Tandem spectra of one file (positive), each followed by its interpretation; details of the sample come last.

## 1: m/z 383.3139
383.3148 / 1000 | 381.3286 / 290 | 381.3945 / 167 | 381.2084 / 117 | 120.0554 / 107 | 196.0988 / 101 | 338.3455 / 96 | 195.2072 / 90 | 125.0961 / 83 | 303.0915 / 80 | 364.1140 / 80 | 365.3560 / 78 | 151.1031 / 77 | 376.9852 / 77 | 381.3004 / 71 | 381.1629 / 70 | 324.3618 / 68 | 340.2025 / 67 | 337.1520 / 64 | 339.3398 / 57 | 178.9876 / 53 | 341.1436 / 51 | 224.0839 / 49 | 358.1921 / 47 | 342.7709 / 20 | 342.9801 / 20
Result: Tentative composition C21H44NaO4+. Another ion of the same compound would help confirm this. Elutes at 7.8 min.

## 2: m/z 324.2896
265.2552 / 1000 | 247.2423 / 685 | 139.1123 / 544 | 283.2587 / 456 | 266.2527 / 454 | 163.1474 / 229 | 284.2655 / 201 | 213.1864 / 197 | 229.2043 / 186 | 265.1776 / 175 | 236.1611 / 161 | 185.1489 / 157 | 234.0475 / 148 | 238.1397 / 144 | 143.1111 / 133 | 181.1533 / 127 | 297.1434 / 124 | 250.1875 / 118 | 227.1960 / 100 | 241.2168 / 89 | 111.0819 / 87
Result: Tentative composition C20H38NO2+. Elutes at 7.8 min.

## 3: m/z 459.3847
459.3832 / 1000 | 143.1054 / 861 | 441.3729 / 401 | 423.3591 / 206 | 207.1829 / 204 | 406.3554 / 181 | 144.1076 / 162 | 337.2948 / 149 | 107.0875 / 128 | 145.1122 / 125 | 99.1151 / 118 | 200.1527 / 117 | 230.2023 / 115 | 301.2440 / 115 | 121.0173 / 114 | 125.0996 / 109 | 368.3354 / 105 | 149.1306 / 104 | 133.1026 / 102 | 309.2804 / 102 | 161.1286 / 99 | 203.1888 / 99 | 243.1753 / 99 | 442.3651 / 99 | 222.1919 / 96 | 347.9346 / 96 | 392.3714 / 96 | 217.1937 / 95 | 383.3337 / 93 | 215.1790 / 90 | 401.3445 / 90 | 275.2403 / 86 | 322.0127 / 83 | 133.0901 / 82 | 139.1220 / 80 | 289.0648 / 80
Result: Precursor loses H2O to 441.3729. Tentative composition C30H51O3+. Elutes at 7.8 min.
Chance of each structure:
- ocotillone, CC(C)(O)C1CCC(C)(C2CCC3(C)C2CCC2C4(C)CCC(=O)C(C)(C)C4CCC23C)O1 as [M+H]+, p=19%
- CC(C)(O)C1CCC(C)(C2CCC3(C)C2C(O)CC2C4(C)CCC(O)C(C)(C)C4CCC23C)O1 as [M+H-H2O]+, p=6%
- not listed, p=75%

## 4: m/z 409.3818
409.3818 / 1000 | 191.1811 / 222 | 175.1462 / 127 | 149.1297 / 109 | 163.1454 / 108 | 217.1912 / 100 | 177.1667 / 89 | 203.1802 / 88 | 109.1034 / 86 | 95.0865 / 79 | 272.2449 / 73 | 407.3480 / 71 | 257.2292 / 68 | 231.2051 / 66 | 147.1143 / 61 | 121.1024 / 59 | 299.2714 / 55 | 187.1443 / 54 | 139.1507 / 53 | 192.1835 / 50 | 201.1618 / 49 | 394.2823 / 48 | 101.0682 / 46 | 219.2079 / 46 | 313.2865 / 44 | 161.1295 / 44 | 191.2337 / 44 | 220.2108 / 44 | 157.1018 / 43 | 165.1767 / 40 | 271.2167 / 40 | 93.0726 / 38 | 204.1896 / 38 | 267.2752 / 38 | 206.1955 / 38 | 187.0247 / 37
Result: Tentative composition C30H49+. A better scan would help confirm this. Elutes at 7.8 min.

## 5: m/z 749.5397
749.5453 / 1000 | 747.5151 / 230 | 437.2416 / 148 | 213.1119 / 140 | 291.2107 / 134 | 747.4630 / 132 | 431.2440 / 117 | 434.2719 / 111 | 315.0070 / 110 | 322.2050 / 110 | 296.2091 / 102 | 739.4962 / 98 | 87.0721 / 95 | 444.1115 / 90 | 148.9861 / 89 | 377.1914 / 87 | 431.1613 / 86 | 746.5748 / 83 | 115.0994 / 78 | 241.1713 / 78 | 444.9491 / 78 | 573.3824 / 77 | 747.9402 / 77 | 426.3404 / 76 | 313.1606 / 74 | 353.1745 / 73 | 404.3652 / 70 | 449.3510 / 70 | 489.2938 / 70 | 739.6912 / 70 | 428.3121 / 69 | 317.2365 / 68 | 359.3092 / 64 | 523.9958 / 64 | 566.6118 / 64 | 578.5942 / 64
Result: Tentative composition C38H78NaO12+. Another ion of the same compound would help confirm this. Elutes at 7.9 min.

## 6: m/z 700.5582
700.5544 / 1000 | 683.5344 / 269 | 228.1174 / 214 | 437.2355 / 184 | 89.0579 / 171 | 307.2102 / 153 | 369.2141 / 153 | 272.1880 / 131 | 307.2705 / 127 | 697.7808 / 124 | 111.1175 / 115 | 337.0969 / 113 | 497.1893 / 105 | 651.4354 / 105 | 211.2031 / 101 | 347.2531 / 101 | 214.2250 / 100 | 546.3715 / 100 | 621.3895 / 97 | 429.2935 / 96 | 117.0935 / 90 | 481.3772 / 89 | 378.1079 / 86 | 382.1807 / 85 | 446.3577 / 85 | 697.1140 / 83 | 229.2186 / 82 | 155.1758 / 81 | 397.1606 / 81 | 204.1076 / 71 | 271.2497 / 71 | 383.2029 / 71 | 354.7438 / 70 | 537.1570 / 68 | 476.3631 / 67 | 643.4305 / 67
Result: Precursor loses NH3 to 683.5344. Tentative composition C36H78NO11+. A better scan would help confirm this. Elutes at 7.9 min.

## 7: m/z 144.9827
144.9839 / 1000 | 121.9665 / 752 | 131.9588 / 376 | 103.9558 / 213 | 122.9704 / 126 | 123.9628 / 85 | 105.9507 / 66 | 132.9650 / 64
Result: Tentative composition C5H2N2NaS+. A better scan would help confirm this. Much of the strong signal is not assigned to this ion. Elutes at 7.9 min.

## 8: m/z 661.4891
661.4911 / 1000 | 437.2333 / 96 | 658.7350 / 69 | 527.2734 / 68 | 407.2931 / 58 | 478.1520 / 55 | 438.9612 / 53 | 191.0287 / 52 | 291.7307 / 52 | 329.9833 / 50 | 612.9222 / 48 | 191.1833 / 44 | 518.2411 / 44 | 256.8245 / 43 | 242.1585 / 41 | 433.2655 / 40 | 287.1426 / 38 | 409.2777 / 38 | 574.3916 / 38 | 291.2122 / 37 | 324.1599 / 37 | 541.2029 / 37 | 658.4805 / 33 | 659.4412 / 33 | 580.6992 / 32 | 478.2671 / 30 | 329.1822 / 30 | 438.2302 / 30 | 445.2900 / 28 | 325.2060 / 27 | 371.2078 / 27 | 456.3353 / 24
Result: Tentative composition C34H70NaO10+. Another ion of the same compound would help confirm this. Elutes at 8.0 min.

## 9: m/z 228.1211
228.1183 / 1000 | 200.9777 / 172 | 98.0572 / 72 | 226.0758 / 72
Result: Ion formula C9H19NNaO4+; adduct and structure open. Another ion of the same compound would help confirm this. Elutes at 8.0 min.

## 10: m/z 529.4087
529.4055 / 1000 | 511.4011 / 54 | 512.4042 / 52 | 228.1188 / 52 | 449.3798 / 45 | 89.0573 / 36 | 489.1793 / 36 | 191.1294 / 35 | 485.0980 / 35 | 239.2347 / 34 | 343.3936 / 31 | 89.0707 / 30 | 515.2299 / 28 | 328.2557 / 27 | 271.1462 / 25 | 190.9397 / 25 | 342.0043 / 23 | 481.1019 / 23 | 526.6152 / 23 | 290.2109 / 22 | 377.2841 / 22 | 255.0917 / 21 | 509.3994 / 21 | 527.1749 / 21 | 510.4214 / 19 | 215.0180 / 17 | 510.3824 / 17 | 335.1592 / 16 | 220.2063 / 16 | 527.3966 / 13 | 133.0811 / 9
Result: Precursor loses H2O to 511.4011. Ion formula C28H58NaO7+; adduct and structure open. Another ion of the same compound would help confirm this. Elutes at 8.0 min.

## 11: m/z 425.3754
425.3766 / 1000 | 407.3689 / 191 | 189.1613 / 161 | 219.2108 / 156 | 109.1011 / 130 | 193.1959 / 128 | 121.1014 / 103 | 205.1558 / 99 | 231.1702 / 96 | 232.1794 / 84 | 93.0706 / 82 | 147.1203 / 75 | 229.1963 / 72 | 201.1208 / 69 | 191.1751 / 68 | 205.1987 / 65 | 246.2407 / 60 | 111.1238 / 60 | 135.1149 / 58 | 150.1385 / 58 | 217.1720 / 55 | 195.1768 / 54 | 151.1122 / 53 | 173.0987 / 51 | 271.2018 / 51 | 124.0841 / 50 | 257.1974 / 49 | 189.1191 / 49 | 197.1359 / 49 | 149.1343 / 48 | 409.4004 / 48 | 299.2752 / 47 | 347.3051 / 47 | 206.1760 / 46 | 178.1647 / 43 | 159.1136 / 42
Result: Tentative composition C30H49O+. Elutes at 8.1 min.

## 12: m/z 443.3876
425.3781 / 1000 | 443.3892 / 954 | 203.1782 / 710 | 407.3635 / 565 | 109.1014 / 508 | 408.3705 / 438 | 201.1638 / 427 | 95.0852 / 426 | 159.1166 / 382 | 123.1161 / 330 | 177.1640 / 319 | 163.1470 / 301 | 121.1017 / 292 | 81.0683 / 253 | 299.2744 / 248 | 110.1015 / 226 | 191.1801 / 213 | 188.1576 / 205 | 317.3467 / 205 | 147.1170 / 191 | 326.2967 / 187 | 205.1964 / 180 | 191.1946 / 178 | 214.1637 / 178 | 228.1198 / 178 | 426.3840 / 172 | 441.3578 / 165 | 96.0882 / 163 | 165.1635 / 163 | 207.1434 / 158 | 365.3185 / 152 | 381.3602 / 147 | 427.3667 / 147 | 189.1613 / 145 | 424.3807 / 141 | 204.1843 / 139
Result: Precursor loses H2O to 425.3781, 2 H2O to 407.3635. C30H51O2+; most likely C30H50O2 as [M+H]+. No structure assigned. Elutes at 8.1 min.

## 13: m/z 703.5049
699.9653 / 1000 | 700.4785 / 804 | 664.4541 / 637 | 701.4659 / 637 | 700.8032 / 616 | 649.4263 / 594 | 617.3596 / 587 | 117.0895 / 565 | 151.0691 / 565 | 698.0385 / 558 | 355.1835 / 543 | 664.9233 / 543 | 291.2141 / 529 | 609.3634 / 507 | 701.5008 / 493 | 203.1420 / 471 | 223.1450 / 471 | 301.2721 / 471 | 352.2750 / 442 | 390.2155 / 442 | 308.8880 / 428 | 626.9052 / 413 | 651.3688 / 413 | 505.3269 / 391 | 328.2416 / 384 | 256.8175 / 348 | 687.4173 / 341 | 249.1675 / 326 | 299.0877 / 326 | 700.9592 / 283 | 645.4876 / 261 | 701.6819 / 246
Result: Tentative composition C36H72NaO11+. Another ion of the same compound would help confirm this. Elutes at 8.2 min.

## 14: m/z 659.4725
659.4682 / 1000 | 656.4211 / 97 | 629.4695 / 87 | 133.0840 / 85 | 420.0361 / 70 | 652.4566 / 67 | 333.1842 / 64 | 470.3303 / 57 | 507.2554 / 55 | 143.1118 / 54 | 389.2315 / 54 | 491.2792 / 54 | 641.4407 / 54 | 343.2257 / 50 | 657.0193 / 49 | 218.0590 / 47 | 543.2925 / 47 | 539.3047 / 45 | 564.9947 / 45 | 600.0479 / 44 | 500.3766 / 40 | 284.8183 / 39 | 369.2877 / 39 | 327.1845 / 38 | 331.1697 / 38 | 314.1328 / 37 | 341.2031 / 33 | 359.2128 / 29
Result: Ion formula C34H68NaO10+; adduct and structure open. Another ion of the same compound would help confirm this. Elutes at 8.2 min.

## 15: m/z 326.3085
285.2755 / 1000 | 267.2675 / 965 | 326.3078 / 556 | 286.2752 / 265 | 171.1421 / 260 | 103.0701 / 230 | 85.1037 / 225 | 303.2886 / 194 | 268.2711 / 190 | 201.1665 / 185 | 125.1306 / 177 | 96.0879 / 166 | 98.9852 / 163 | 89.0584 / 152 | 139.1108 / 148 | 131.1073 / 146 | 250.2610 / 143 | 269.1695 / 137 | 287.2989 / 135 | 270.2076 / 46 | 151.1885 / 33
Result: Ion formula C20H40NO2+; adduct and structure open. A better scan would help confirm this. Elutes at 8.2 min.

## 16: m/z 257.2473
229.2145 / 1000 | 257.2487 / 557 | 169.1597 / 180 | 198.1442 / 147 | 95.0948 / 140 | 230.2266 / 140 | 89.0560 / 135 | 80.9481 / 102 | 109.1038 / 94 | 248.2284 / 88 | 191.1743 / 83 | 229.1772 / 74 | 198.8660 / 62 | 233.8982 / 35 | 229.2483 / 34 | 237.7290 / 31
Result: Precursor loses C2H4 to 229.2145. [M+H]+ of C16H32O2; a weak lead is Ethyl myristate, CCCCCCCCCCCCCC(=O)OCC or something close to it. Elutes at 8.3 min.
Chance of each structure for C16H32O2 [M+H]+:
- Ethyl myristate, CCCCCCCCCCCCCC(=O)OCC, p=54%
- not listed, p=46%

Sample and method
Organism or sample type: Homo sapiens
Instrument: maXis
Preparation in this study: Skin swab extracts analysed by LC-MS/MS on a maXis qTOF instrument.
Sample: material: skin swab extract
Dataset: skin swabs
MassIVE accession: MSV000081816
